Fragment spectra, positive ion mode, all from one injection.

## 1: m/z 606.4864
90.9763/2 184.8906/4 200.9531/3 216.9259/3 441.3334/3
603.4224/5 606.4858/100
Composition C38H65NNaO3+; not identified further. This ion alone may not settle the call. RT 10.3 min.

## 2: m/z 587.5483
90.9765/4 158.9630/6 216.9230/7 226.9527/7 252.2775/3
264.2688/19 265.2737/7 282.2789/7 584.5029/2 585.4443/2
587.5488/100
Likely inorganic or metal-containing ion. A better scan would help confirm this. Estimated probability 0.75. RT 10.9 min.

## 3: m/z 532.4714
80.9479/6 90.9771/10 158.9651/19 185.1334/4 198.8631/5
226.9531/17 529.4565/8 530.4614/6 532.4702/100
Composition C32H63NNaO3+; not identified further. This ion alone may not settle the call. RT 10.6 min.

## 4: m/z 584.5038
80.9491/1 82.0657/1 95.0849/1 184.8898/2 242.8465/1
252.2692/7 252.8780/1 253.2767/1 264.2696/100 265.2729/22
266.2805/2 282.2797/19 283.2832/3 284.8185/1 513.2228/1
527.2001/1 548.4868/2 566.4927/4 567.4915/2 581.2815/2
Likely the lipid Cer 38:6;O2 (C38H65NO3, [M+H]+). Estimated probability 0.71. RT 10.3 min.
Annotated peaks: 282.2797: C18H36NO+ | 264.2696: C18H34N+ | 252.2692: C17H34N+

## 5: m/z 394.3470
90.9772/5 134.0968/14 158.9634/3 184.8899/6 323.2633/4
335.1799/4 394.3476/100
Tentatively DODPA, CC(C)(C)CC(C)(C)c1ccc(Nc2ccc(C(C)(C)CC(C)(C)C)cc2)cc1 or a related isomer (C28H43N, [M+H]+). Estimated probability 0.57. RT 10.2 min.
Annotated peaks: 394.3476: C28H44N+ precursor | 323.2633: C23H33N+• | 134.0968: C9H12N+
Chance of each structure for C28H43N [M+H]+: DODPA, CC(C)(C)CC(C)(C)c1ccc(Nc2ccc(C(C)(C)CC(C)(C)C)cc2)cc1, p=0.46 | not listed, p=0.54

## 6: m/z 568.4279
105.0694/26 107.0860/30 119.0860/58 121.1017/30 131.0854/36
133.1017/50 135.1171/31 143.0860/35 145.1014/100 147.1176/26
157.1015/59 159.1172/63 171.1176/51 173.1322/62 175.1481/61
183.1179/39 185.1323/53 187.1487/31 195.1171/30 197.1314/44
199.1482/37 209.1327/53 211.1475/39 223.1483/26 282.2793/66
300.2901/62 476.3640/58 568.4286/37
Small ions: 173.1322 C13H17+, 171.1176 C13H15+, 159.1172 C12H15+, 157.1015 C12H13+, 147.1176 C11H15+, 145.1014 C11H13+, 143.0860 C11H11+, 135.1171 C10H15+, 133.1017 C10H13+, 131.0854 C10H11+, 121.1017 C9H13+, 119.0860 C9H11+, 107.0860 C8H11+, 105.0694 C8H9+. Ranked ion formulas (unconfirmed): C36H59NO2P+ 0.12. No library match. RT 9.9 min.

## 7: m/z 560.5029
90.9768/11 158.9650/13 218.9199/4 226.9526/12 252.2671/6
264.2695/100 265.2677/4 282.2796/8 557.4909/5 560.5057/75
Likely the lipid Cer 34:1;O2 (C34H67NO3, [M+Na]+). This ion alone may not settle the call. Estimated probability 0.73. RT 11.3 min.
Annotated peaks: 560.5057: C34H67NNaO3+ precursor | 282.2796: C18H36NO+ | 264.2695: C18H34N+

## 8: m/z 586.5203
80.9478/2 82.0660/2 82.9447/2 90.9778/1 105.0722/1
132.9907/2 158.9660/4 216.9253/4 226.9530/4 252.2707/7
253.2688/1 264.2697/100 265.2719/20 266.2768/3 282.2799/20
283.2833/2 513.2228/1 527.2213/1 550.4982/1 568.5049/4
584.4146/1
Ranked ion formulas (unconfirmed): C38H68NO3+ 0.49. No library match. RT 10.7 min.

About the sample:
Source: Kyphosus
Acquired on: maXis
Material: gut digesta
Method: polar C18, ESI positive, DDA, maXis HD
Extract: 50% MeOH/H2O
Gut section: midgut 1
Project: Fishgut Samples from Kona June 2019
MassIVE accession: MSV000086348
